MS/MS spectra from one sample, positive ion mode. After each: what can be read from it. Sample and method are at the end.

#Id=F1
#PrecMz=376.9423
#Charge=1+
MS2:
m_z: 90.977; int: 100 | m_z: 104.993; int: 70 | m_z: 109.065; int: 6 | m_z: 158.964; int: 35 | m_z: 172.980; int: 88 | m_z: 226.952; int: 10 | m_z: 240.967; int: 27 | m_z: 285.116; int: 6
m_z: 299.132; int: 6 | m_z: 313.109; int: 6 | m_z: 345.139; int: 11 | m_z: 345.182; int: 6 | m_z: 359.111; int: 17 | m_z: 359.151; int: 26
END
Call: Likely salt cluster ion: C6H3O6F6Na4+. Retention 55 s.

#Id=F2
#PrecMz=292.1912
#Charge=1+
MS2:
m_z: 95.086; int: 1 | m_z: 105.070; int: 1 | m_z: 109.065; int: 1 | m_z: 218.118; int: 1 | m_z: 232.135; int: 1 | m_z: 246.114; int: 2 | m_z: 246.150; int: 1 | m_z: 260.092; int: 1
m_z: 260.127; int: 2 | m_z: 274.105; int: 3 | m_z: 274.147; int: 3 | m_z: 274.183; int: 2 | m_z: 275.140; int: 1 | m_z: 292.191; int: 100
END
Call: Ion formula probably C17H26NO3+. Retention 57 s.
Peak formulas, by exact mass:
95.086 = C7H11+
105.070 = C8H9+
109.065 = C7H9O+
218.118 = C13H16NO2+
232.135 = C14H18NO2+
246.150 = C15H20NO2+
292.191 = C17H26NO3+ (precursor)

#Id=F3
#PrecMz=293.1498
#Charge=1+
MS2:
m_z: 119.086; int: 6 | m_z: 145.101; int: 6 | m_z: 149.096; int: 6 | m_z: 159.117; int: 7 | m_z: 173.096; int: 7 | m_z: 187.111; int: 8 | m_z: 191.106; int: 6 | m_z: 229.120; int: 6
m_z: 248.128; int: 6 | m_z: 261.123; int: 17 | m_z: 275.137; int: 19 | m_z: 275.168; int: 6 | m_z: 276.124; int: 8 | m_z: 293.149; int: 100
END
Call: Ion formula probably C15H21N2O4+. Retention 59 s.
Peak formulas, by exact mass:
119.086 = C9H11+
145.101 = C11H13+
149.096 = C10H13O+
159.117 = C12H15+
173.096 = C12H13O+
229.120 = C10H17N2O4+
248.128 = C14H18NO3+
276.124 = C15H18NO4+
293.149 = C15H21N2O4+ (precursor)

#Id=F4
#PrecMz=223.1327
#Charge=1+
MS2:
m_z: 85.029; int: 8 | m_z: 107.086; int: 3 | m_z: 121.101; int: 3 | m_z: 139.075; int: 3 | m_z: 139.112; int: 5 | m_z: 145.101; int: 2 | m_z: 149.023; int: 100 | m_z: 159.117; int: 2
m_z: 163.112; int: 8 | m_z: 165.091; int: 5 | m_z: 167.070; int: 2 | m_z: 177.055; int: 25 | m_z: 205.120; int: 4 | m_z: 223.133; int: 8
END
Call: Ion C13H19O3+, likely [M+H]+ of C13H18O3; structure open. Some main peaks are unassigned, so the spectrum may be mixed. Retention 60 s.

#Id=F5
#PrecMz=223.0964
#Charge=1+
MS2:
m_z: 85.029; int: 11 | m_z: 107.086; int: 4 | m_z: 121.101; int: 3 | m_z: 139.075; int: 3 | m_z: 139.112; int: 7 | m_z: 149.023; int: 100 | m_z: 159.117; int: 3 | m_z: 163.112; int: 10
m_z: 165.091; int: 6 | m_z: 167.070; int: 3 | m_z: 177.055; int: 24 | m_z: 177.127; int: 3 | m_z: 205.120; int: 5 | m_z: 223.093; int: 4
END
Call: Tentatively Diethyl phthalate, CCOC(=O)c1ccccc1C(=O)OCC or a related isomer (C12H14O4, [M+H]+). Retention 61 s.
Ranked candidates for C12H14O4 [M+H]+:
Diethyl phthalate, CCOC(=O)c1ccccc1C(=O)OCC (31%)
something else (69%)
Peak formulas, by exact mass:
85.029 = C4H5O2+
139.112 = C9H15O+
149.023 = C8H5O3+
165.091 = C10H13O2+
177.055 = C10H9O3+

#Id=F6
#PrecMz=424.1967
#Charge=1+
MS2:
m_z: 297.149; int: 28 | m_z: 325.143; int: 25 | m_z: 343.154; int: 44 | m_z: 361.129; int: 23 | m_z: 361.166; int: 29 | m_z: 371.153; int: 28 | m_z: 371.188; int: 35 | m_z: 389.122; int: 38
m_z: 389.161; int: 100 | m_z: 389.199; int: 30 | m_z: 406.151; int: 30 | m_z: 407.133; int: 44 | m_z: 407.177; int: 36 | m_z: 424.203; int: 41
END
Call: Ion C21H30NO8+, likely [M+NH4]+ of C21H26O8; structure open. Retention 65 s.
Peak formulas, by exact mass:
297.149 = C19H21O3+
361.129 = C19H21O7+
361.166 = C20H25O6+
389.161 = C21H25O7+
424.203 = C21H30NO8+ (precursor)

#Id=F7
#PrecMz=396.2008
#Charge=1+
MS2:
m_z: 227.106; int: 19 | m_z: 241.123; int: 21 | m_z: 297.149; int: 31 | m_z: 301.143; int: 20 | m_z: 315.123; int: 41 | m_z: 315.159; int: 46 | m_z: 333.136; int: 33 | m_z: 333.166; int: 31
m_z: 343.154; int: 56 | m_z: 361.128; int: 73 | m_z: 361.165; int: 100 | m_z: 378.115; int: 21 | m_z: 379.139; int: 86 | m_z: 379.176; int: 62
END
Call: Ion C20H30NO7+, likely [M+NH4]+ of C20H26O7; structure open. Retention 65 s.

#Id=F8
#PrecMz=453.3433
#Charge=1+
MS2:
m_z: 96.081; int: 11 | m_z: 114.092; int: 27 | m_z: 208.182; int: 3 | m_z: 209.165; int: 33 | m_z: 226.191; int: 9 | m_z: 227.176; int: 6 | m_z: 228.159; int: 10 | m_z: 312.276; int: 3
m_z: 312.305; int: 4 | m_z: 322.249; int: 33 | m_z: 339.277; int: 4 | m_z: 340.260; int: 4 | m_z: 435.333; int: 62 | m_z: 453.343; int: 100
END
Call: The ion is C24H45N4O4+. Retention 360 s.

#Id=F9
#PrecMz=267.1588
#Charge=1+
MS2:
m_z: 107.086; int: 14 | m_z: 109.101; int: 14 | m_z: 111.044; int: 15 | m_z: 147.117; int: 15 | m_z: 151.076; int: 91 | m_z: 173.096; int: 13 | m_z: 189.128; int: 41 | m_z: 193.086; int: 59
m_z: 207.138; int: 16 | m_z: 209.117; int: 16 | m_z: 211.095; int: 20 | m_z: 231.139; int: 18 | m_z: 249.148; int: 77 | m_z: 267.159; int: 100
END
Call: Ion C15H23O4+, likely [M+H]+ of C15H22O4; structure open. Retention 484 s.
Peak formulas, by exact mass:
107.086 = C8H11+
109.101 = C8H13+
111.044 = C6H7O2+
147.117 = C11H15+
151.076 = C9H11O2+
173.096 = C12H13O+
189.128 = C13H17O+
193.086 = C11H13O3+
207.138 = C13H19O2+
209.117 = C12H17O3+
231.139 = C15H19O2+
249.148 = C15H21O3+
267.159 = C15H23O4+ (precursor)

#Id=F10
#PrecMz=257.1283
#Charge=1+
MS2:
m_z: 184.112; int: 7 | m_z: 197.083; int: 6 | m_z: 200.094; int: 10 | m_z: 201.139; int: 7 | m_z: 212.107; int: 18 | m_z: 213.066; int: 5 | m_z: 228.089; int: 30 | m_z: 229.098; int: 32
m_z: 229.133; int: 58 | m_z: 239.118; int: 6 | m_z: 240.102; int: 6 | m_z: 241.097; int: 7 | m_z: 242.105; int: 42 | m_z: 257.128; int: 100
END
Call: The ion is C15H17N2O2+. Retention 543 s.

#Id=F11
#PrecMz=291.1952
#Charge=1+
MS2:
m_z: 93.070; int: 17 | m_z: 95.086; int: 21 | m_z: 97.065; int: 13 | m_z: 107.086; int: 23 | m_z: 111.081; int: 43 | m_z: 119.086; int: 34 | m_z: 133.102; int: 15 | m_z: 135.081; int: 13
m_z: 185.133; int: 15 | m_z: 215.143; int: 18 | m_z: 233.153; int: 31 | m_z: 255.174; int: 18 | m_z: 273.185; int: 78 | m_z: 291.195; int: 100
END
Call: Ion C18H27O3+, likely [M+H]+ of C18H26O3; structure open. Retention 544 s.
Peak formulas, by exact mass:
93.070 = C7H9+
95.086 = C7H11+
97.065 = C6H9O+
107.086 = C8H11+
111.081 = C7H11O+
119.086 = C9H11+
133.102 = C10H13+
135.081 = C9H11O+
185.133 = C14H17+
215.143 = C15H19O+
255.174 = C18H23O+
291.195 = C18H27O3+ (precursor)

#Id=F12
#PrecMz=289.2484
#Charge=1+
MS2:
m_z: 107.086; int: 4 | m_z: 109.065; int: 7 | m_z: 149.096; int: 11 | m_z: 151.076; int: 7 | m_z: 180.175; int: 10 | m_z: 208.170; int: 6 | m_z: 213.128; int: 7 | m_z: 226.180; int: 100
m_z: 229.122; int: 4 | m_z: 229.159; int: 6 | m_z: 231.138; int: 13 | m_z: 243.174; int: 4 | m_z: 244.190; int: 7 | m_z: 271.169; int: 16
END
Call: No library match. Tentative formulas, best first: C15H33N2O3+ 0.25. Retention 553 s.

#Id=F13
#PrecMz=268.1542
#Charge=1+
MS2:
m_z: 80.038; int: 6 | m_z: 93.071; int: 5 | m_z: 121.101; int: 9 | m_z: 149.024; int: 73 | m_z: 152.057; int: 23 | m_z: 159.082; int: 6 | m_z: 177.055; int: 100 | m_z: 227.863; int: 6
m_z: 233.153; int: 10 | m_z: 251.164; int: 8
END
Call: Ion C14H22NO4+, likely [M+NH4]+ of C14H18O4; structure open. Some main peaks are unassigned, so the spectrum may be mixed. Retention 642 s.

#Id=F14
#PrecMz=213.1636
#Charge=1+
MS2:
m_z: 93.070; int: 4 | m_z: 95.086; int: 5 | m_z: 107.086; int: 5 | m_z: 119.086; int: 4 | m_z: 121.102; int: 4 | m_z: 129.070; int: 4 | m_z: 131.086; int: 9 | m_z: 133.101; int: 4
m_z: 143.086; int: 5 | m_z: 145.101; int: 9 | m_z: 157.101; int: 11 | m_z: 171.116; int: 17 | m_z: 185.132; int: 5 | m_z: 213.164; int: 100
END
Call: The ion is C16H21+. Retention 656 s.
Peak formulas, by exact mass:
93.070 = C7H9+
95.086 = C7H11+
107.086 = C8H11+
119.086 = C9H11+
121.102 = C9H13+
129.070 = C10H9+
131.086 = C10H11+
133.101 = C10H13+
143.086 = C11H11+
145.101 = C11H13+
157.101 = C12H13+
185.132 = C14H17+
213.164 = C16H21+ (precursor)

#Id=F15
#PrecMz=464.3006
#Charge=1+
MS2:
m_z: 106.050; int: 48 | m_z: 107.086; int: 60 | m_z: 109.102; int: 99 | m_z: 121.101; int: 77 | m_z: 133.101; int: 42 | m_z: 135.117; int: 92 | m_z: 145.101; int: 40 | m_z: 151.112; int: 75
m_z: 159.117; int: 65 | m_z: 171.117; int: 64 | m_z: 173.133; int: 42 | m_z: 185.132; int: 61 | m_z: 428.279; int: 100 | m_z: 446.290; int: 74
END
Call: Ion C26H42NO6+, likely [M+H]+ of C26H41NO6; structure open. Retention 673 s.
Peak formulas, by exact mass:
106.050 = C3H8NO3+
107.086 = C8H11+
109.102 = C8H13+
121.101 = C9H13+
133.101 = C10H13+
135.117 = C10H15+
145.101 = C11H13+
151.112 = C10H15O+
159.117 = C12H15+
171.117 = C13H15+
173.133 = C13H17+
185.132 = C14H17+
446.290 = C26H40NO5+

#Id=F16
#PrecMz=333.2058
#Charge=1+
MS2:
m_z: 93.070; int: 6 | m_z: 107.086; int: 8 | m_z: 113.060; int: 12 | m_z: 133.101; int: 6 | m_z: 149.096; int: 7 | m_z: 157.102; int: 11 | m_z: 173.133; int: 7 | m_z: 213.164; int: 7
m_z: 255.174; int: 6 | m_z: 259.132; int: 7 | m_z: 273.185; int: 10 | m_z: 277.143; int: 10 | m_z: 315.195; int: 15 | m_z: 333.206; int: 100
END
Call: The ion is C20H29O4+. Retention 673 s.
Peak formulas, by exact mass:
93.070 = C7H9+
107.086 = C8H11+
113.060 = C6H9O2+
133.101 = C10H13+
149.096 = C10H13O+
157.102 = C12H13+
173.133 = C13H17+
213.164 = C16H21+
333.206 = C20H29O4+ (precursor)

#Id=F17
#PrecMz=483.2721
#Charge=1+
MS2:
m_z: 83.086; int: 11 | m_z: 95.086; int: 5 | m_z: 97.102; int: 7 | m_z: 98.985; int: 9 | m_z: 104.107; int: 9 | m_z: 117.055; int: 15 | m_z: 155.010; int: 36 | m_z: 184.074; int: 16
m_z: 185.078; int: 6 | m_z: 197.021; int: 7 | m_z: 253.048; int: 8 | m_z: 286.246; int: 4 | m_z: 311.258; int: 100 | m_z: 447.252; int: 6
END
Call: The ion is C22H44O9P+. Retention 684 s.

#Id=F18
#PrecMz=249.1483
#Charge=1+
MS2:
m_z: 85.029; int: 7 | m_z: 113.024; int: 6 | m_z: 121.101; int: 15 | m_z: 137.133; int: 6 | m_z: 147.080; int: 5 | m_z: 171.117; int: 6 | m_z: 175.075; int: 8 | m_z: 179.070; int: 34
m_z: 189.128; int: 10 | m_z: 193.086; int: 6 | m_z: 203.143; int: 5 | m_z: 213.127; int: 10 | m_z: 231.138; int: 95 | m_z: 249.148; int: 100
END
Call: Ion C15H21O3+, likely [M+H]+ of C15H20O3; structure open. Retention 697 s.
Peak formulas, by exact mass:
85.029 = C4H5O2+
113.024 = C5H5O3+
121.101 = C9H13+
137.133 = C10H17+
147.080 = C10H11O+
171.117 = C13H15+
179.070 = C10H11O3+
189.128 = C13H17O+
203.143 = C14H19O+
231.138 = C15H19O2+
249.148 = C15H21O3+ (precursor)

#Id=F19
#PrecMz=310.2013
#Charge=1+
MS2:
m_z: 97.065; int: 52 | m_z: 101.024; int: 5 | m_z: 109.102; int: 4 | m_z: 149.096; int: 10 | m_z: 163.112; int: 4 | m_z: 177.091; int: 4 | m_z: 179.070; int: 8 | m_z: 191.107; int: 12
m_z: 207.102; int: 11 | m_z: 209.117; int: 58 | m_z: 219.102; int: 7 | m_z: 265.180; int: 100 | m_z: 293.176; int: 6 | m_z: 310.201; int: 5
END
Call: Ion C17H28NO4+, likely [M+NH4]+ of C17H24O4; structure open. Retention 727 s.
Peak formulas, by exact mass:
97.065 = C6H9O+
101.024 = C4H5O3+
109.102 = C8H13+
149.096 = C10H13O+
163.112 = C11H15O+
177.091 = C11H13O2+
179.070 = C10H11O3+
191.107 = C12H15O2+
207.102 = C12H15O3+
209.117 = C12H17O3+
293.176 = C17H25O4+
310.201 = C17H28NO4+ (precursor)

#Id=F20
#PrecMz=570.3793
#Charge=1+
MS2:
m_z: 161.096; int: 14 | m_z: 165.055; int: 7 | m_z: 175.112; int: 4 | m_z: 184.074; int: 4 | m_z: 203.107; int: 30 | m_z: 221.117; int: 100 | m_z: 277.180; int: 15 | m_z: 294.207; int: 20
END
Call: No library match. Tentative formulas, best first: C34H52NO6+ 0.90. Under C34H52NO6+: assigned ions: 294.207 C17H28NO3+, 277.180 C17H25O3+, 221.117 C13H17O3+, 203.107 C13H15O2+, 165.055 C9H9O3+, 161.096 C11H13O+. Retention 736 s.

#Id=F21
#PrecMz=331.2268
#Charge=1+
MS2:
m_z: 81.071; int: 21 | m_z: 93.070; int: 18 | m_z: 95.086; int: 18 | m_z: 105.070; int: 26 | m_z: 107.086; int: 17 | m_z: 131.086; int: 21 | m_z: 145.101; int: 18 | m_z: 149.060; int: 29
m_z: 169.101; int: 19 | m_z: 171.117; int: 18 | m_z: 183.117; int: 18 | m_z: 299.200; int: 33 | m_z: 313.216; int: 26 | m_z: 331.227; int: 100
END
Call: The ion is C21H31O3+. Retention 745 s.
Peak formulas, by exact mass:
81.071 = C6H9+
93.070 = C7H9+
95.086 = C7H11+
105.070 = C8H9+
107.086 = C8H11+
131.086 = C10H11+
145.101 = C11H13+
149.060 = C9H9O2+
169.101 = C13H13+
171.117 = C13H15+
183.117 = C14H15+
331.227 = C21H31O3+ (precursor)

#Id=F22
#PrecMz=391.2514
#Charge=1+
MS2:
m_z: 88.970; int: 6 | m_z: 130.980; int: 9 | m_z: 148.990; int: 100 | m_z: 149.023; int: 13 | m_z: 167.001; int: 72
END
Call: Ion C20H39O5S+, likely [M+H]+ of C20H38O5S; structure open. Retention 773 s.
Ranked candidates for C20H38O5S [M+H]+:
CCCCC(CC)COC(=O)CS(=O)CC(=O)OCC(CC)CCCC (in silico) (13%)
bis(2-ethylhexyl) 2-hydroxysulfanylbutanedioate, CCCCC(CC)COC(=O)CC(SO)C(=O)OCC(CC)CCCC (4%)
something else (83%)
Peak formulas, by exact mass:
88.970 = C2HO2S+
130.980 = C4H3O3S+
148.990 = C4H5O4S+
167.001 = C4H7O5S+

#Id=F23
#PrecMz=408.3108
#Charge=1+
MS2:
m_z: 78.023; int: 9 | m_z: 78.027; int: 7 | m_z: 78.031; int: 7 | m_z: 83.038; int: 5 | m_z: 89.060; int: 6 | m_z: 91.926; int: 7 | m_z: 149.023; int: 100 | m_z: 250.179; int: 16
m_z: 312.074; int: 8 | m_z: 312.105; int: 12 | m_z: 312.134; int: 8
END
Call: Ion C24H42NO4+, likely [M+NH4]+ of C24H38O4; structure open. Retention 803 s.
Ranked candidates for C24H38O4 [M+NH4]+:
Dioctyl Phthalate, CCCCCCCCOC(=O)c1ccccc1C(=O)OCCCCCCCC (30%)
Diisooctyl phthalate, CC(C)CCCCCOC(=O)c1ccccc1C(=O)OCCCCCC(C)C (4%)
something else (66%)
Peak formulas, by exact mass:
149.023 = C8H5O3+

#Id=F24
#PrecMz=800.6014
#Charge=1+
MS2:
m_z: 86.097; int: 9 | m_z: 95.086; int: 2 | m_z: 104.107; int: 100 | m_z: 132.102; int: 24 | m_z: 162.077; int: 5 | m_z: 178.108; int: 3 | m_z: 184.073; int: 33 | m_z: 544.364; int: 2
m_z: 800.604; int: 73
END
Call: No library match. No confident formula. Fragments with one fitting formula: 132.102 C6H14NO2+, 104.107 C5H14NO+, 86.097 C5H12N+. Often a marker: 104.107 (choline); isomers are possible. Retention 912 s.

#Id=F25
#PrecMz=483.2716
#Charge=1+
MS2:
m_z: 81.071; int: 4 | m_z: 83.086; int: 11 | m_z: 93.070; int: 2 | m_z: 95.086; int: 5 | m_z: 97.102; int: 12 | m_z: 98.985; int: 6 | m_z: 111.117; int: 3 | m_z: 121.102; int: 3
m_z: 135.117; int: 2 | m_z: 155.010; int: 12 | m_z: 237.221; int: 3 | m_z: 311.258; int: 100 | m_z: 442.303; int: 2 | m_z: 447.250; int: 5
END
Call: The ion is C22H44O9P+. Retention 918 s.

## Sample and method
Source given for the study: environmental samples
Acquired on: Q Exactive
Preparation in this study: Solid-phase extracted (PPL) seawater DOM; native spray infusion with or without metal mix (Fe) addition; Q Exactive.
Material: surface seawater DOM (PPL extract)
Method: native electrospray, Q Exactive
Treatment: no metal added
Setting: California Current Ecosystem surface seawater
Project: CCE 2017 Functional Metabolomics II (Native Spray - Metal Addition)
